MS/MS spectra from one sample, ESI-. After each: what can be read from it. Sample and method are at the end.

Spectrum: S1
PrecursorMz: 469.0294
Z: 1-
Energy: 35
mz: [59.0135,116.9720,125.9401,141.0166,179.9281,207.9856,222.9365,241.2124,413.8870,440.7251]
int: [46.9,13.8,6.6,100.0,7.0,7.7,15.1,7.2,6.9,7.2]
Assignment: Reads as salt cluster ion (C12H18O12Na5-). Eluted at 457 s.

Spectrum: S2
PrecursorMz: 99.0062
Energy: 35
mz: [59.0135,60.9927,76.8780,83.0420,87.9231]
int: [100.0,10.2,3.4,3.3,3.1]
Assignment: Reads as salt cluster ion (C2H4O3Na-). This scan alone may not settle the call. Eluted at 458 s.

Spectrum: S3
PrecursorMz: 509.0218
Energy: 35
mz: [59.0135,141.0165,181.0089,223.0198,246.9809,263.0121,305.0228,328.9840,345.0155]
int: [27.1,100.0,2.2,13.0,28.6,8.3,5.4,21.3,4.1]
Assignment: Reads as salt cluster ion (C12H19O13Na6-). Eluted at 454 s.

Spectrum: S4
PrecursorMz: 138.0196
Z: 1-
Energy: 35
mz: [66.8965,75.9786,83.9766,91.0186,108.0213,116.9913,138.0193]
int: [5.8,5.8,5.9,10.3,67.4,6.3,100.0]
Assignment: Tentatively 2-nitrophenol, O=[N+]([O-])c1ccccc1O (C6H5NO3, [M-H]-). Eluted at 457 s.

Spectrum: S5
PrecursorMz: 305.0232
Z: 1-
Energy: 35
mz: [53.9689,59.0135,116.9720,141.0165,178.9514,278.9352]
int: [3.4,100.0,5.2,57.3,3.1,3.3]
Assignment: Reads as salt cluster ion (C8H12O8Na3-). This scan alone may not settle the call. Eluted at 459 s.

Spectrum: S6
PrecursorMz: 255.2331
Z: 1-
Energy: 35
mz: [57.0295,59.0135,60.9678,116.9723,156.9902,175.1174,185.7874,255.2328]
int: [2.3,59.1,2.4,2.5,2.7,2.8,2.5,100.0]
ann: [null,"C2H3O2-",null,null,null,null,null,"C16H31O2- (precursor)"]
Assignment: C16H31O2-; most likely C16H32O2 as [M-H]-. No structure assigned. This scan alone may not settle the call. Eluted at 457 s.
Structure candidates for C16H32O2 [M-H]-, most likely first: Tetradecyl acetate, CCCCCCCCCCCCCCOC(C)=O 9% | tetradecan-2-yl acetate, CCCCCCCCCCCCC(C)OC(C)=O 3% | not listed 88%

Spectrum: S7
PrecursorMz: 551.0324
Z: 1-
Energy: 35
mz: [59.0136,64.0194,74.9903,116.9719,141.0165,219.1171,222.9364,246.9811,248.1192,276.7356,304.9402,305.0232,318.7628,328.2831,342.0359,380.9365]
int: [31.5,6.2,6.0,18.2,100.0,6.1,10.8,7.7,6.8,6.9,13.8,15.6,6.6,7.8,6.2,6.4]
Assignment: Reads as salt cluster ion (C14H21O14Na6-). Eluted at 455 s.

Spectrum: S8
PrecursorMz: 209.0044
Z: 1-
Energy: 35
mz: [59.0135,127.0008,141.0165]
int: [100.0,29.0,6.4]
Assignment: Reads as salt cluster ion (C5H7O6Na2-). Eluted at 456 s.

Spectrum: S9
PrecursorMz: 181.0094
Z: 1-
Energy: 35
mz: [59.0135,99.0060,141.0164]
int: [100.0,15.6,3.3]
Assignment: Reads as salt cluster ion (C4H7O5Na2-). Eluted at 454 s.

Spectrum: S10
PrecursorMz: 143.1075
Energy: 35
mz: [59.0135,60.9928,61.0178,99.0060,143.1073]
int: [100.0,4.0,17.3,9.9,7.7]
ann: ["C2H3O2-",null,null,null,"C8H15O2- (precursor)"]
Assignment: C8H15O2-; most likely C8H16O2 as [M-H]-. No structure assigned. This scan alone may not settle the call. The spectrum may be mixed. Eluted at 456 s.
Structure candidates for C8H16O2 [M-H]-, most likely first: octanoate, CCCCCCCC(=O)O 27% | Hexyl acetate, CCCCCCOC(C)=O 3% | not listed 70%

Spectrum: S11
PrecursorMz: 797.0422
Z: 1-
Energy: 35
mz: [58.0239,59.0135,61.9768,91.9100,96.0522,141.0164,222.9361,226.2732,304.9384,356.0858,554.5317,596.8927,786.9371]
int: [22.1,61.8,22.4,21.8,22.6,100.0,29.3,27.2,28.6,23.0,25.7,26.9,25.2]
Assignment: Reads as salt cluster ion (C20H30O20Na9-). This scan alone may not settle the call. Eluted at 454 s.

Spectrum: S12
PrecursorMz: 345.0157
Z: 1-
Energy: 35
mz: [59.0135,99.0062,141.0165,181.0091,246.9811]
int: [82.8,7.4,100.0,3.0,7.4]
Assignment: Reads as salt cluster ion (C8H13O9Na4-). Eluted at 455 s.

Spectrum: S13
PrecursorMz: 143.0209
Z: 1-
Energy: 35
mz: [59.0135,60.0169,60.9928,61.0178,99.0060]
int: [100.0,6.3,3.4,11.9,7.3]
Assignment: Tentative composition C3H3N4O3-. The spectrum may be mixed. Eluted at 459 s.

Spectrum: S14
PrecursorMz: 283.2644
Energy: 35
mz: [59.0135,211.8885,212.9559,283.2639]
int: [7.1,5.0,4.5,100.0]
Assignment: Composition C18H35O2-; not identified further. Eluted at 459 s.

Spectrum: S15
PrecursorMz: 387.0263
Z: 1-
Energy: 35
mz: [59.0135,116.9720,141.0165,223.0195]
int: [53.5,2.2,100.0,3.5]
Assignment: Reads as salt cluster ion (C10H15O10Na4-). Eluted at 455 s.

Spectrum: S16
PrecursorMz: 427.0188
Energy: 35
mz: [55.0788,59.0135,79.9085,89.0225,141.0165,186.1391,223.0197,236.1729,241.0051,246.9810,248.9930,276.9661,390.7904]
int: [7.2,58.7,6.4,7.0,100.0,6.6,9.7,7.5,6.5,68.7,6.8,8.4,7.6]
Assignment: Reads as salt cluster ion (C10H16O11Na5-). The spectrum may be mixed. Eluted at 458 s.

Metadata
Organism: Vibrio cholerae
Acquired on: Thermo Fusion Orbitrap
Study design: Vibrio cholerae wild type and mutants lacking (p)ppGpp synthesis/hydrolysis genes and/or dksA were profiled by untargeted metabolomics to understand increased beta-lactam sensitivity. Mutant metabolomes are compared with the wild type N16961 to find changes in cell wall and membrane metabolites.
Sample: material: bacterial cells; strain: N16961 background; method: hilic neg; sample source: Bacterial origin; factor: mutanat
Dataset: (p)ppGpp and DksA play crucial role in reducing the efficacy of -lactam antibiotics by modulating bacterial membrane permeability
